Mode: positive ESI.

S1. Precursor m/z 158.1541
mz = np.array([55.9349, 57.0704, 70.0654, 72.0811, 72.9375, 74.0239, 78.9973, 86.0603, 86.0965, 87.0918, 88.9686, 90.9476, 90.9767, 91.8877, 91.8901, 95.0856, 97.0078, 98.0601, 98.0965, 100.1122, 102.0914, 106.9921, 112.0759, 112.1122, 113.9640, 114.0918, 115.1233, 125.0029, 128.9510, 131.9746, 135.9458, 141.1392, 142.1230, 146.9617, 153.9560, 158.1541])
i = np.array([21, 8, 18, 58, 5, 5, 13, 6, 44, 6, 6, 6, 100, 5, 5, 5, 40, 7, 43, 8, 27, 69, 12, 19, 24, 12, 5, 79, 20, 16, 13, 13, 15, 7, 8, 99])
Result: Best ion formula, uncertain: C9H20NO+. Much of the strong signal is not assigned to this ion. Eluted at 4.9 min.

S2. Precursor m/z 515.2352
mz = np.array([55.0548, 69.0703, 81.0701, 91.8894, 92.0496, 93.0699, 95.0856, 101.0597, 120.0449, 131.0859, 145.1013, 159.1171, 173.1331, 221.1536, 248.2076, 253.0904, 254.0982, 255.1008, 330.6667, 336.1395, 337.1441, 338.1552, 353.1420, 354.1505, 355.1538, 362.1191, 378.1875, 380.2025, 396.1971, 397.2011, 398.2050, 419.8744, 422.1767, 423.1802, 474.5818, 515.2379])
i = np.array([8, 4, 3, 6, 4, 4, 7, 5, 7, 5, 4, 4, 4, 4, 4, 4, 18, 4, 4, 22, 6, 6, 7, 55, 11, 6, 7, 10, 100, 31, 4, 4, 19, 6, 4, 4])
label = ["C4H7+", "C5H9+", "", "", "", "", "C7H11+", "C5H9O2+", "", "", "", "", "", "", "", "", "C16H13FNO+", "", "", "", "", "", "", "", "", "C22H17FNO3+", "C24H25FNO2+", "", "", "", "", "", "", "", "", "C31H32FN2O4+ precursor"]
Result: Likely formula C31H31FN2O4 ([M+H]+, ion C31H32FN2O4+). A better scan would help confirm this. Eluted at 4.9 min.
Structure candidates for C31H31FN2O4 [M+H]+, most likely first: CC(C)c1c(C(=O)Nc2ccc(O)cc2)c(-c2ccccc2)c(-c2ccc(F)cc2)n1CCCCC(=O)O (in silico) 0.12; none of these 0.88

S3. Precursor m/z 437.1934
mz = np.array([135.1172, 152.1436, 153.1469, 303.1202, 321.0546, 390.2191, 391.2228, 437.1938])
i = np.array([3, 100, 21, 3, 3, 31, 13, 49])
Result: Best ion formula, uncertain: C24H30NaO6+. A better scan would help confirm this. Much of the strong signal is not assigned to this ion. Eluted at 4.9 min.

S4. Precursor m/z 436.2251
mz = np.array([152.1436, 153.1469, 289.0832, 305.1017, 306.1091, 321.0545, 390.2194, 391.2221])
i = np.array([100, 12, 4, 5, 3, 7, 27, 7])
label = ["C10H18N+", "", "", "", "", "", "C22H33NO3P+", ""]
Result: [M+H]+ of C23H34NO5P; best candidate, uncertain: Fosinoprilat, O=C(O)C1CC(C2CCCCC2)CN1C(=O)CP(=O)(O)CCCCc1ccccc1. Eluted at 4.8 min.
Structure candidates for C23H34NO5P [M+H]+, most likely first: Fosinoprilat, O=C(O)C1CC(C2CCCCC2)CN1C(=O)CP(=O)(O)CCCCc1ccccc1 0.56; none of these 0.44

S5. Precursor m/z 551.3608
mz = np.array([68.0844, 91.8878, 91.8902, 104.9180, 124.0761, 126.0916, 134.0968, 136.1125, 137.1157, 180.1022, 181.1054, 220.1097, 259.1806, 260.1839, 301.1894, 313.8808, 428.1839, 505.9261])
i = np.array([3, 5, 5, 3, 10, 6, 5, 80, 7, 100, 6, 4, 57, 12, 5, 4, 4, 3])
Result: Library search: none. No confident formula. Fragments with one fitting formula: 136.1125 C9H14N+, 126.0916 C7H12NO+, 124.0761 C7H10NO+. Eluted at 4.9 min.

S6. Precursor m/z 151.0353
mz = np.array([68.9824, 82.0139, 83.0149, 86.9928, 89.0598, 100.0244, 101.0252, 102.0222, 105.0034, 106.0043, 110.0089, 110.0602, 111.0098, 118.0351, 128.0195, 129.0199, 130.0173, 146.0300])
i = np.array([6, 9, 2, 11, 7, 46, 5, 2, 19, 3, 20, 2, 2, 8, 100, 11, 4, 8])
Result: Probably not a sample metabolite as such: magnesium adduct ion, MgC5H7N2O2+. Eluted at 4.9 min.

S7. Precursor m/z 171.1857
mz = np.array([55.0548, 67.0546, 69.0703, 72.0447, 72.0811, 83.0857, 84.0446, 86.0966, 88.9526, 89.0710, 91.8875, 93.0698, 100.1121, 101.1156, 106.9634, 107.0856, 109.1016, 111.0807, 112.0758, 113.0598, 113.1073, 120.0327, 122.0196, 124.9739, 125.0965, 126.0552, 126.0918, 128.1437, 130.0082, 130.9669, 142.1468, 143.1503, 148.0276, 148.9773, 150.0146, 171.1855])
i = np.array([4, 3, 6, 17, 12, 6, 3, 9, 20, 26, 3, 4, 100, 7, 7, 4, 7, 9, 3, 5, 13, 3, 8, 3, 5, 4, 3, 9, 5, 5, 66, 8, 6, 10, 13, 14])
label = ["C4H7+", "", "C5H9+", "", "C4H10N+", "C6H11+", "", "C5H12N+", "", "", "", "C7H9+", "C6H14N+", "", "", "", "", "", "", "", "C6H13N2+", "", "", "", "", "", "", "C8H18N+", "", "", "", "", "", "", "", "C10H23N2+ precursor"]
Result: Likely formula C10H22N2 ([M+H]+, ion C10H23N2+). Eluted at 4.8 min.

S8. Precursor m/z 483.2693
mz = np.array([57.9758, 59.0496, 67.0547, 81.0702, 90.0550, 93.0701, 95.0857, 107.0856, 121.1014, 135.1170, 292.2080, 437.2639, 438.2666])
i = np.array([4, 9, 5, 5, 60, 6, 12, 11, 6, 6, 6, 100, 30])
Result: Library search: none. Candidate ion formulas, none certain: C28H39N2O3S+ (85% of fragment height). Precursor loses CH2O2 to 437.2639. Fragments with one fitting formula: 135.1170 C10H15+, 121.1014 C9H13+, 107.0856 C8H11+, 95.0857 C7H11+, 93.0701 C7H9+, 90.0550 C3H8NO2+, 81.0702 C6H9+, 67.0547 C5H7+, 59.0496 C3H7O+. Eluted at 4.9 min.

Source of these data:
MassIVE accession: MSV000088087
